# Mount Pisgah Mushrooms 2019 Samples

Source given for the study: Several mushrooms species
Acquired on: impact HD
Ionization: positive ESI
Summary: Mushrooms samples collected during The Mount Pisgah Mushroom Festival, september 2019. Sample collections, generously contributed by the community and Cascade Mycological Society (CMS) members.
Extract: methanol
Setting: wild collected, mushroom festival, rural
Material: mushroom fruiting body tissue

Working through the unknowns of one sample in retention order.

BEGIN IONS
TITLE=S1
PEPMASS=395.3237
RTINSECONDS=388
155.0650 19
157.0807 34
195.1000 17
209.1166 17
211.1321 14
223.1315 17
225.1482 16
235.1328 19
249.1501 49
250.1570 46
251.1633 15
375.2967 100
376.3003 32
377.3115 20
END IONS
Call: Losses from the precursor: H2O to 377.3115.

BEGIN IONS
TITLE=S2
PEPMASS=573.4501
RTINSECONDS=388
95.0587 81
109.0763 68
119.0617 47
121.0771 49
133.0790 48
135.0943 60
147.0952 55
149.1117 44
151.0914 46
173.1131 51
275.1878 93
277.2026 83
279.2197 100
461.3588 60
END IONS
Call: Fragments with one fitting formula: 109.0763 C6H9N2+.

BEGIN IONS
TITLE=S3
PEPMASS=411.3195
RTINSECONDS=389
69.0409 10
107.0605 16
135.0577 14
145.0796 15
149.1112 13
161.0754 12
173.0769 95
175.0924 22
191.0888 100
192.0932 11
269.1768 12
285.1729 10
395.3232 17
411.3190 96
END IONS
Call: Fragments with one fitting formula: 107.0605 C6H7N2+.

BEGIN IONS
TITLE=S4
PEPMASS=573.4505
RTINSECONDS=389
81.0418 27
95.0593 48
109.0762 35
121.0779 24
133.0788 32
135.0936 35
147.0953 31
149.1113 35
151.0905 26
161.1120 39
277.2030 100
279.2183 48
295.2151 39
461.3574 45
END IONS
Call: Fragments with one fitting formula: 109.0762 C6H9N2+.

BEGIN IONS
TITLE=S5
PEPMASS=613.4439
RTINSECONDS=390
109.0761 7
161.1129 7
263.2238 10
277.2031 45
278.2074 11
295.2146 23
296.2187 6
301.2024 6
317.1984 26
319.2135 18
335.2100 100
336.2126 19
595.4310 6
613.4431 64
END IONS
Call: Best ion formula, uncertain: C38H61O6+. A better scan would help confirm this.

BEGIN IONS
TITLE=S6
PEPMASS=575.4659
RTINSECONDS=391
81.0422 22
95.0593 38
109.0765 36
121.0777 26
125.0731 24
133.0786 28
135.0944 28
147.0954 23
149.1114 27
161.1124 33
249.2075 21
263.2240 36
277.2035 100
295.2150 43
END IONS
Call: Fragments with one fitting formula: 109.0765 C6H9N2+.

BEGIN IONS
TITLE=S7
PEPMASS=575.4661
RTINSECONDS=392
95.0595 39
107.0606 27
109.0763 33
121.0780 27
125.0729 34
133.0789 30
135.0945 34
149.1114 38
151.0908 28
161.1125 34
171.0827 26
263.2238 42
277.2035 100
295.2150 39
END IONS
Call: Fragments with one fitting formula: 109.0763 C6H9N2+, 107.0606 C6H7N2+, 95.0595 C5H7N2+.

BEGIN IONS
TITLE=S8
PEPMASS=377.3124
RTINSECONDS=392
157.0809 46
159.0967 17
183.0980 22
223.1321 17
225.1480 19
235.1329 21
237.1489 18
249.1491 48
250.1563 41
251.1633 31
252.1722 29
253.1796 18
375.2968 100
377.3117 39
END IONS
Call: Unknown.

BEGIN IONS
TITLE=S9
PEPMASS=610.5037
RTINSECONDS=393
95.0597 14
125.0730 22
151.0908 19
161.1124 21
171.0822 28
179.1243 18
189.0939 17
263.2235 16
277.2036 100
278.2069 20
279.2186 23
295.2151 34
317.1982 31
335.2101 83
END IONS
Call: Fragments with one fitting formula: 95.0597 C5H7N2+.

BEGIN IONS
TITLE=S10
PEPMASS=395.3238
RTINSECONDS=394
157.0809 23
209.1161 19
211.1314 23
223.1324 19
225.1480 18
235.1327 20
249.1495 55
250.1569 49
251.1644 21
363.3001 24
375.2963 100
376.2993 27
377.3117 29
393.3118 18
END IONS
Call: Losses from the precursor: H2O to 377.3117.

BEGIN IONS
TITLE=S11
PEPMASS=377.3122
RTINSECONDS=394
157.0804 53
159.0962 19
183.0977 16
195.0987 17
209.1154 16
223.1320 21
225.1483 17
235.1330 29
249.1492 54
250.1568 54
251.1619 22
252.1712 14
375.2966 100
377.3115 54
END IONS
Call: No annotation.

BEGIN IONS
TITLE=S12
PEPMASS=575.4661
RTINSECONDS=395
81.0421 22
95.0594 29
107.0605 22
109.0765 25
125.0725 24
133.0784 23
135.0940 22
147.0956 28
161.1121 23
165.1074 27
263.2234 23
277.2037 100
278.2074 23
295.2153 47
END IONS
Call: Fragments with one fitting formula: 109.0765 C6H9N2+, 107.0605 C6H7N2+.

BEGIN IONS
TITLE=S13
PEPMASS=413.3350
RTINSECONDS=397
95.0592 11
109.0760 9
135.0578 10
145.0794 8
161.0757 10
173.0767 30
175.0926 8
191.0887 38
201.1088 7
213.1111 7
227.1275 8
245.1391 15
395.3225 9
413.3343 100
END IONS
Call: Losses from the precursor: H2O to 395.3225. Fragments with one fitting formula: 109.0760 C6H9N2+.

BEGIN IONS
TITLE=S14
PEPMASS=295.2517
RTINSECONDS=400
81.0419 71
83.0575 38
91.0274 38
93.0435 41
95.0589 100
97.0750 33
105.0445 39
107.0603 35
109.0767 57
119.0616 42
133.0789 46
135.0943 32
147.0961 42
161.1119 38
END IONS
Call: Fragments with one fitting formula: 109.0767 C6H9N2+.

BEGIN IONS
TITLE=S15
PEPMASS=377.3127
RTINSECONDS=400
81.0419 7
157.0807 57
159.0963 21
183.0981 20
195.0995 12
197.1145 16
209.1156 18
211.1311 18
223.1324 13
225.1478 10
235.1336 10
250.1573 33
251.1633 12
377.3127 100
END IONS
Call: Unknown.
